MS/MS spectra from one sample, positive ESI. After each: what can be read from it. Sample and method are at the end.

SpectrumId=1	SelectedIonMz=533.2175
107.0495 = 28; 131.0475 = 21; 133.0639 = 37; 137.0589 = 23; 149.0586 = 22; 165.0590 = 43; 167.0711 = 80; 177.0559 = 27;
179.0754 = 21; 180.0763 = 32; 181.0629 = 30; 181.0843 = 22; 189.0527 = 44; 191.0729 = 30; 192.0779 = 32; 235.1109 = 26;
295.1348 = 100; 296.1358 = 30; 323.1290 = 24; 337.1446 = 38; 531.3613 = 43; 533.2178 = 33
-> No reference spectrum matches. No formula scored well. By mass alone: 167.0711 C9H11O3+, 107.0495 C7H7O+. Observed at 5.0 min.

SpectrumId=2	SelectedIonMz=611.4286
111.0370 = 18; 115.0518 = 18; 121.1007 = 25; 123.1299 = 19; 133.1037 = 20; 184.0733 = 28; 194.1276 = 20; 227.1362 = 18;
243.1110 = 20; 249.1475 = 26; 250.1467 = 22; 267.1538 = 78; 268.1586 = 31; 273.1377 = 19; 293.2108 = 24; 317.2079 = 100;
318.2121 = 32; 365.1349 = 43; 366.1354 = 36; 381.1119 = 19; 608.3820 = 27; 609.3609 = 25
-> Tentative composition C36H60NaO6+. This ion alone may not settle the call. Much of the strong signal is not assigned to this ion. Observed at 5.8 min.

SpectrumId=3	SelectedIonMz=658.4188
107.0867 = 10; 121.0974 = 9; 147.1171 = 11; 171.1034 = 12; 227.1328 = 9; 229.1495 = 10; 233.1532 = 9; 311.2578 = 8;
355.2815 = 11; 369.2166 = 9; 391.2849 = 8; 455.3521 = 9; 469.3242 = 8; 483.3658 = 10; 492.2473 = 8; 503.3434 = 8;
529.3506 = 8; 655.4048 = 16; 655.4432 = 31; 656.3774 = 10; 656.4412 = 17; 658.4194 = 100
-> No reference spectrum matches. No formula scored well. By mass alone: 147.1171 C11H15+. Observed at 6.5 min.

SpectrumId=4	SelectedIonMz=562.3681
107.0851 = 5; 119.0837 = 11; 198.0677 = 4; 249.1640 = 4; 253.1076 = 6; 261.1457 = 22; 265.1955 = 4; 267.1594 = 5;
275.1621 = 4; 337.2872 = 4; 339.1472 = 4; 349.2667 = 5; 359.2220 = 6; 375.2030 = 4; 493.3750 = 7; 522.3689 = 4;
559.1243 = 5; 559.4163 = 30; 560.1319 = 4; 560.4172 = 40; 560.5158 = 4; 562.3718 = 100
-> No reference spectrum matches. No formula scored well. By mass alone: 107.0851 C8H11+. Observed at 7.1 min.

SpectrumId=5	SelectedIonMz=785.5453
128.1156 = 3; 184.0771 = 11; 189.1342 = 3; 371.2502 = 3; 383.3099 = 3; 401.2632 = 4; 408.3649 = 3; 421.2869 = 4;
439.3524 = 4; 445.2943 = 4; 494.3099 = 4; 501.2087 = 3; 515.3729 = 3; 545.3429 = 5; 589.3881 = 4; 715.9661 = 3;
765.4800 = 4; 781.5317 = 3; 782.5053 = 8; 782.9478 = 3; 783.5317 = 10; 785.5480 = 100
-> Tentative composition C42H78N2O9P+. Observed at 7.2 min.

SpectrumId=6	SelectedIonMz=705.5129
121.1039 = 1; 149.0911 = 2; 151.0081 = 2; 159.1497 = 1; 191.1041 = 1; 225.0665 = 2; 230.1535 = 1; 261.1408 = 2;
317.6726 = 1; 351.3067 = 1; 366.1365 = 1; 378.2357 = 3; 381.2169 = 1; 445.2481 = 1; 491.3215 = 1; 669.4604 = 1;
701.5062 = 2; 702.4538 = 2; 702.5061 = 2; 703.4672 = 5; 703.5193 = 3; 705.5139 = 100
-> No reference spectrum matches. No formula scored well. By mass alone: 159.1497 C8H19N2O+, 149.0911 C5H13N2O3+. Observed at 7.4 min.

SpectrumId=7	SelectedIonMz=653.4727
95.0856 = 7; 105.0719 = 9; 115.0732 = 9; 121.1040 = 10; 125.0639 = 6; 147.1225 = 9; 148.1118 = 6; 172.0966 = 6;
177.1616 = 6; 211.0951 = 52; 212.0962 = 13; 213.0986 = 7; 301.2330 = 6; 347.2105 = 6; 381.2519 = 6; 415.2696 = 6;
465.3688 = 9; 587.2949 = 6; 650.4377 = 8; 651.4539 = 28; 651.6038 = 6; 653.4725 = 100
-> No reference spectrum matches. No formula scored well. By mass alone: 148.1118 C10H14N+, 95.0856 C7H11+. Observed at 7.4 min.

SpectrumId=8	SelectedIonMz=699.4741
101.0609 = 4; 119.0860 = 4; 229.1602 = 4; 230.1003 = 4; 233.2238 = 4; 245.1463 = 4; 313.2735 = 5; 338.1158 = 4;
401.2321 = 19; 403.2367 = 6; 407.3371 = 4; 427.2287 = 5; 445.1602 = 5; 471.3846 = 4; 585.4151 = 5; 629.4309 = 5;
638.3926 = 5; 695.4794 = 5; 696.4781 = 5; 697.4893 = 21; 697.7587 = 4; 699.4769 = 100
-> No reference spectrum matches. No formula scored well. By mass alone: 119.0860 C9H11+. Observed at 7.4 min.

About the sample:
Organism listed for the study: Homo sapiens
MS platform: maXis
Preparation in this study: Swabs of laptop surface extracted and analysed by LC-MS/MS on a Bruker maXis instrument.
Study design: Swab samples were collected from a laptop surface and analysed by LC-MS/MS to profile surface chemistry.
Material: laptop surface swab
Setting: laptop surface
Project: laptop v3
Tags: Laptop
